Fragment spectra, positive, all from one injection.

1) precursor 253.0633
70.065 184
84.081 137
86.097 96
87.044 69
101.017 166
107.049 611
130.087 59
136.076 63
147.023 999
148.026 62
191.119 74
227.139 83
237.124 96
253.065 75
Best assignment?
Ion formula probably C11H13N2O3S+. RT 0.7 min.
Peaks:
  70.065 = C4H8N+
  84.081 = C5H10N+
  87.044 = C4H7O2+
  101.017 = C3H5N2S+
  107.049 = C7H7O+
  136.076 = C8H10NO+
  147.023 = C4H7N2O2S+
  253.065 = precursor

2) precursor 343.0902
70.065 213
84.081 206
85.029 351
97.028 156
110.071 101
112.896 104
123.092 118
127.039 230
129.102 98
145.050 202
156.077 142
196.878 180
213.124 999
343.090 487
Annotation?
[M+K]+ of C12H20N2O7; a weak lead is Deoxyfructosazine, OCC(O)C(O)Cc1cnc(C(O)C(O)C(O)CO)cn1 or something close to it. Likely class: Diazines. This ion alone may not settle the call. RT 0.3 min.
Peaks:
  70.065 = C4H8N+
  84.081 = C5H10N+
  85.029 = C4H5O2+
  97.028 = C5H5O2+
  123.092 = C7H11N2+
  127.039 = C6H7O3+
  129.102 = C6H13N2O+
  145.050 = C6H9O4+
  213.124 = C10H17N2O3+
  343.090 = precursor

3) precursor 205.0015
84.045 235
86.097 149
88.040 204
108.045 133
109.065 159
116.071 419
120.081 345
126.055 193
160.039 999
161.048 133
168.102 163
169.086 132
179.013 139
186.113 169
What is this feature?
Low-mass fragments fit 88.040 C3H6NO2+, 84.045 C4H6NO+. Often a marker: 84.045 (glutamate or glutamine fragment); isomers are possible. RT 0.8 min.

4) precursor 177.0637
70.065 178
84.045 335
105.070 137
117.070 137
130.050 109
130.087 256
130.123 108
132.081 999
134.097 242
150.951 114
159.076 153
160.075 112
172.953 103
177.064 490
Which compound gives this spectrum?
The ion is C7H10N2NaO2+. This ion alone may not settle the call. Some main peaks are unassigned, so the spectrum may be mixed. RT 0.4 min.

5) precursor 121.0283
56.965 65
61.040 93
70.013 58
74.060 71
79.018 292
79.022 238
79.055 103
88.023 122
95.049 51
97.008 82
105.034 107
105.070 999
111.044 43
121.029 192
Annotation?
The ion is C7H5O2+. May be an in-source fragment. Some main peaks are unassigned, so the spectrum may be mixed. RT 0.7 min.

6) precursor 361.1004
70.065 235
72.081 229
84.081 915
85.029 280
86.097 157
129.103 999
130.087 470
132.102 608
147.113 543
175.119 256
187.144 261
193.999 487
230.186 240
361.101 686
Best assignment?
Ion formula probably C12H22KN2O8+. This ion alone may not settle the call. RT 0.2 min.
Peaks:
  70.065 = C4H8N+
  72.081 = C4H10N+
  84.081 = C5H10N+
  85.029 = C4H5O2+
  86.097 = C5H12N+
  129.103 = C6H13N2O+
  130.087 = C6H12NO2+
  132.102 = C6H14NO2+
  147.113 = C6H15N2O2+
  187.144 = C9H19N2O2+
  193.999 = C7H7KO4+•
  361.101 = precursor

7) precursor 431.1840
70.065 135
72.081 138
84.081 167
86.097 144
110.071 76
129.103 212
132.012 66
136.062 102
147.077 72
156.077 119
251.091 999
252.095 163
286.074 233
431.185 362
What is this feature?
Low-mass fragments fit 156.077 C6H10N3O2+, 147.077 C5H11N2O3+, 136.062 C5H6N5+, 129.103 C6H13N2O+, 110.071 C5H8N3+, 86.097 C5H12N+, 84.081 C5H10N+, 72.081 C4H10N+, 70.065 C4H8N+. Often a marker: 84.081 (lysine or pipecolate immonium); isomers are possible. RT 0.4 min.

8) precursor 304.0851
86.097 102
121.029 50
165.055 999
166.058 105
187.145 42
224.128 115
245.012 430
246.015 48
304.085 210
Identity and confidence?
Ion C12H18NO6S+, likely [M]+ of C12H18NO6S; structure open. RT 0.6 min.
Peaks:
  86.097 = C5H12N+
  121.029 = C7H5O2+
  165.055 = C9H9O3+
  224.128 = C12H18NO3+
  245.012 = C9H9O6S+
  304.085 = precursor
Chance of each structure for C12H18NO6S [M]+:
  0.07 C[N+](C)(C)CCOC(=O)c1ccc(OS(=O)(=O)O)cc1 (in silico)
  0.05 C[N+](C)(C)CCOC(=O)c1cccc(OS(=O)(=O)O)c1 (in silico)
  0.88 other
